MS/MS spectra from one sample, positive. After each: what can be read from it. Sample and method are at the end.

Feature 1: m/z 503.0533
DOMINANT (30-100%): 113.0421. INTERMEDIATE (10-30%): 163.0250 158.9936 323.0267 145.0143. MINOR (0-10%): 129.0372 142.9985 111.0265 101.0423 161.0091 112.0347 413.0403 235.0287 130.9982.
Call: Ranked ion formulas (unconfirmed): C17H19N4O10S2+ (100% of fragment height). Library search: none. Retention 432 s.

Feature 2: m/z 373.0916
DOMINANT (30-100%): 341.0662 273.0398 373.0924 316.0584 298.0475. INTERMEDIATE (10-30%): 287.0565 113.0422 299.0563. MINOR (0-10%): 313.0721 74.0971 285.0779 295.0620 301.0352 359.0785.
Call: Ion formula probably C19H17O8+. This scan alone may not settle the call. Retention 441 s.
Peaks:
m/z 373.0924 C19H17O8+ (precursor)
m/z 341.0662 C18H13O7+ (loss of CH4O)
m/z 316.0584 C16H12O7+•
m/z 313.0721 C17H13O6+ (loss of C2H4O2)
m/z 301.0352 C15H9O7+ (loss of C4H8O)
m/z 299.0563 C16H11O6+ (loss of C3H6O2)
m/z 298.0475 C16H10O6+•
m/z 287.0565 C15H11O6+ (loss of C4H6O2)
m/z 273.0398 C14H9O6+ (loss of C5H8O2)

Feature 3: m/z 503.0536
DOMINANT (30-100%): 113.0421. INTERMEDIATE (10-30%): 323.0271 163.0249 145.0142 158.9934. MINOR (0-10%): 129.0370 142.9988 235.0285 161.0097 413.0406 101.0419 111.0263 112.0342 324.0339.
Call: Ranked ion formulas (unconfirmed): C17H19N4O10S2+ (100% of fragment height). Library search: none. Retention 442 s.

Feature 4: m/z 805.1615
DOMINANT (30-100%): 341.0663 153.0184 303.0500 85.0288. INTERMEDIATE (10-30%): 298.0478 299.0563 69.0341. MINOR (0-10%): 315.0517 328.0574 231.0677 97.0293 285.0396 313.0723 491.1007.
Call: Low-mass fragments fit 85.0288 C4H5O2+, 69.0341 C4H5O+. Formula: undetermined. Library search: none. Retention 444 s.

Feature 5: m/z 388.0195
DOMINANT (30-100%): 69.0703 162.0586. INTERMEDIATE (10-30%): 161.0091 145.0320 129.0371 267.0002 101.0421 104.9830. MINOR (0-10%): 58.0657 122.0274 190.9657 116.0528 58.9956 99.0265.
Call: Low-mass fragments fit 69.0703 C5H9+, 58.0657 C3H8N+. Formula: undetermined. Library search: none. Retention 449 s.

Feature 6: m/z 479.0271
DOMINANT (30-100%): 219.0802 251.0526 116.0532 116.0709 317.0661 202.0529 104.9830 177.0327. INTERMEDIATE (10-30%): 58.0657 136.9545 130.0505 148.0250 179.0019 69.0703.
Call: Low-mass fragments fit 130.0505 C5H8NO3+, 116.0709 C5H10NO2+, 69.0703 C5H9+, 58.0657 C3H8N+. Formula: undetermined. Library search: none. Retention 454 s.

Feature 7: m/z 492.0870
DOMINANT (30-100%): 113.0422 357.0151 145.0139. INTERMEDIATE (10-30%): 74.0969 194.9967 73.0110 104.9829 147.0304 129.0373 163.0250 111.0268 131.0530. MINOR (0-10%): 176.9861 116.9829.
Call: Low-mass fragments fit 145.0139 C5H5O5+, 74.0969 C4H12N+. Formula: undetermined. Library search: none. Retention 455 s.

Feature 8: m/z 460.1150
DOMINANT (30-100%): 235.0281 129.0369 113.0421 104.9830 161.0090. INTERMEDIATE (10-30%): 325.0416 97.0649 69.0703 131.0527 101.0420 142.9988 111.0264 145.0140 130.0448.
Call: Low-mass fragments fit 145.0140 C5H5O5+, 97.0649 C6H9O+, 69.0703 C5H9+. Ranked ion formulas (unconfirmed): C19H23N3NaO7S+ (96% of fragment height). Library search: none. Retention 455 s.

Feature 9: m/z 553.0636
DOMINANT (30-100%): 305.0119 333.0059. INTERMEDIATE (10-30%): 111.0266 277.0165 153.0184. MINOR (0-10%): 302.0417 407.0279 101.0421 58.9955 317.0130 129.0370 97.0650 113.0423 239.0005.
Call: Low-mass fragments fit 97.0650 C6H9O+. Ranked ion formulas (unconfirmed): C23H21O14S+ (96% of fragment height). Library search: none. Retention 456 s.

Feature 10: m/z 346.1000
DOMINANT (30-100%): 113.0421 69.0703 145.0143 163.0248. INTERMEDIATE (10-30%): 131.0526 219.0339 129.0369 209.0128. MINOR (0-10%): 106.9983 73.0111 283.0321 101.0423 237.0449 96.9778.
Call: Low-mass fragments fit 69.0703 C5H9+. Formula: undetermined. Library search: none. Retention 458 s.

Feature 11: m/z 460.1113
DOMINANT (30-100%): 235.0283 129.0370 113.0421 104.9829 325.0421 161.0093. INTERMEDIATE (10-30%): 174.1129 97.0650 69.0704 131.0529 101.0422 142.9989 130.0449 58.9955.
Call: Low-mass fragments fit 174.1129 C8H16NO3+, 97.0650 C6H9O+, 69.0704 C5H9+. Ranked ion formulas (unconfirmed): C19H26NO8S2+ (97% of fragment height). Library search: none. Retention 458 s.

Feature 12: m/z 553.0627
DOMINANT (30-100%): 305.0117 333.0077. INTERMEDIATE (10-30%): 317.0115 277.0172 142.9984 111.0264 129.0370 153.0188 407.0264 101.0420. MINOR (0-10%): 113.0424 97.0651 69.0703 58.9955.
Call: Low-mass fragments fit 142.9984 C5H3O5+, 97.0651 C6H9O+, 69.0703 C5H9+. Formula: undetermined. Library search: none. Retention 459 s.

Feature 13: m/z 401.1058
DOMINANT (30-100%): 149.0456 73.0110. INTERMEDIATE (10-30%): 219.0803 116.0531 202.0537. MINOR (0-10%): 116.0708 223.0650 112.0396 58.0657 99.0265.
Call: Low-mass fragments fit 116.0708 C5H10NO2+. Formula: undetermined. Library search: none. Retention 460 s.

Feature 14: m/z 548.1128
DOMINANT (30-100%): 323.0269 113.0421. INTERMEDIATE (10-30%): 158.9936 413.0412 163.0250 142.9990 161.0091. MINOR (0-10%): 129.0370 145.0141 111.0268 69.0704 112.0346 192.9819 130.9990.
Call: Low-mass fragments fit 145.0141 C5H5O5+, 69.0704 C5H9+. Formula: undetermined. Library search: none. Retention 462 s.

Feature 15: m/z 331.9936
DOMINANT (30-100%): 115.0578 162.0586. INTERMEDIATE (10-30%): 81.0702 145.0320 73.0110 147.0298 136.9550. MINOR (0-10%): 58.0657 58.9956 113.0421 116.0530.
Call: Low-mass fragments fit 81.0702 C6H9+, 58.0657 C3H8N+. Formula: undetermined. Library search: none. Retention 469 s.

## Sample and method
Instrument: Q Exactive
Extract: methanol-water 1:1
Method: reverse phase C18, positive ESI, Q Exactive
Material: Onions
Data set: Burger ingredients common human diet
Tags: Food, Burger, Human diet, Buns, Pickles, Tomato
